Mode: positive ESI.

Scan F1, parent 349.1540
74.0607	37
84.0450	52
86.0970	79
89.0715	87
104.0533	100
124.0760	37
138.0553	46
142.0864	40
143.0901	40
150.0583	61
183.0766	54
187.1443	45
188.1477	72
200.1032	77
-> Tentatively Gln-Ala-Met, CSCCC(NC(=O)C(C)NC(=O)C(N)CCC(N)=O)C(=O)O or a related isomer (C13H24N4O5S, [M+H]+). Observed at 153 s.
Assigned peaks: 74.0607 = C3H8NO+ | 84.0450 = C4H6NO+ | 86.0970 = C5H12N+ | 89.0715 = C3H9N2O+ | 104.0533 = C4H10NS+ | 124.0760 = C7H10NO+ | 138.0553 = C7H8NO2+ | 142.0864 = C7H12NO2+ | 143.0901 = C8H15S+ | 150.0583 = C5H12NO2S+ (C8H13N3O3 lost) | 183.0766 = C8H11N2O3+ (C5H14N2O2S lost) | 187.1443 = C9H19N2O2+ (C4H6N2O3S lost) | 188.1477 = C10H22NS+ (C3H3N3O5 lost) | 200.1032 = C8H14N3O3+ (C5H11NO2S lost)
Ranked candidates for C13H24N4O5S [M+H]+: Gln-Ala-Met, CSCCC(NC(=O)C(C)NC(=O)C(N)CCC(N)=O)C(=O)O, p=39% | Ala-Gln-Met, CSCCC(NC(=O)C(CCC(N)=O)NC(=O)C(C)N)C(=O)O, p=9% | other, p=52%

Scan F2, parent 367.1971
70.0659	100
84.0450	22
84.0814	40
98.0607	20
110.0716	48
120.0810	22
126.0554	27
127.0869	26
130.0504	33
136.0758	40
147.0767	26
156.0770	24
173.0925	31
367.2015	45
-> Fragments with one fitting formula: 173.0925 C7H13N2O3+, 156.0770 C6H10N3O2+, 147.0767 C5H11N2O3+, 136.0758 C8H10NO+, 130.0504 C5H8NO3+, 127.0869 C6H11N2O+, 126.0554 C6H8NO2+, 120.0810 C8H10N+, 110.0716 C5H8N3+, 98.0607 C5H8NO+, 84.0814 C5H10N+, 84.0450 C4H6NO+. Commonly read as 136.0758 (tyrosine immonium), 120.0810 (phenylalanine immonium), 110.0716 (histidine immonium), though other structures fit. No formula scored well. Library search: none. Observed at 154 s.

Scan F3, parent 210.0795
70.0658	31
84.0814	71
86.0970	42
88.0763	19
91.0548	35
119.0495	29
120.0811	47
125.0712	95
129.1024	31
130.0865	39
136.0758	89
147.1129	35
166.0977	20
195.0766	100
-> Best ion formula, uncertain: C7H16NO4S+. This spectrum alone may not be enough to confirm it. Observed at 156 s.

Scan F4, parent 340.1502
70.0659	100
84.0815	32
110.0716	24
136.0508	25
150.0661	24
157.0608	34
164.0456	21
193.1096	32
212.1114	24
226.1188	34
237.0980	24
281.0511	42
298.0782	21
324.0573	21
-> Fragments with one fitting formula: 157.0608 C6H9N2O3+, 150.0661 C7H8N3O+, 110.0716 C5H8N3+. Commonly read as 110.0716 (histidine immonium), though other structures fit. No formula scored well. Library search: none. Observed at 157 s.

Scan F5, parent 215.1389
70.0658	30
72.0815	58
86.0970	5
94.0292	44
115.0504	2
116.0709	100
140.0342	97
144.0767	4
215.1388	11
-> Tentatively Valylproline, CC(C)C(N)C(=O)N1CCCC1C(=O)O or a related isomer (C10H18N2O3, [M+H]+). Class: Carboxylic acids and derivatives. Observed at 157 s.
Assigned peaks: 70.0658 = C4H8N+ (C6H11NO3 lost) | 72.0815 = C4H10N+ (C6H9NO3 lost) | 86.0970 = C5H12N+ (C5H7NO3 lost) | 94.0292 = C5H4NO+ (C5H15NO2 lost) | 116.0709 = C5H10NO2+ (C5H9NO lost) | 215.1388 = precursor
Ranked candidates for C10H18N2O3 [M+H]+: Valylproline, CC(C)C(N)C(=O)N1CCCC1C(=O)O, p=70% | other, p=30%

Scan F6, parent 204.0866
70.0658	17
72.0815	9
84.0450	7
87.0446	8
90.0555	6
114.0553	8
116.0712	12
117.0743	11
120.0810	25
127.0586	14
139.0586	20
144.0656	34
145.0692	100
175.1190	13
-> C8H14NO5+; most likely C8H13NO5 as [M+H]+. No structure assigned. Some main peaks are unassigned, so the spectrum may be mixed. Observed at 159 s.

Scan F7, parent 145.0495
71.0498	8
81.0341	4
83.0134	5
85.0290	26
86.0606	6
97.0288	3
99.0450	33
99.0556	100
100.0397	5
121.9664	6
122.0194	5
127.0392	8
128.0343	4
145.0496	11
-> Ion formula C6H9O4+; adduct and structure open. Observed at 159 s.

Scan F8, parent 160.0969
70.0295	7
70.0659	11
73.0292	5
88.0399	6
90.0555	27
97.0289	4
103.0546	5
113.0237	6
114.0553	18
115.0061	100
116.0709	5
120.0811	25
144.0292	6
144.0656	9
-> C7H14NO3+; most likely C7H13NO3 as [M+H]+. No structure assigned. Some main peaks are unassigned, so the spectrum may be mixed. Observed at 160 s.

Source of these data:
Source: Streptomyces clavuligerus
Sample metadata: strain: ATCC 27064
Data set: Streptomyces clavuligerus Lab
Accession: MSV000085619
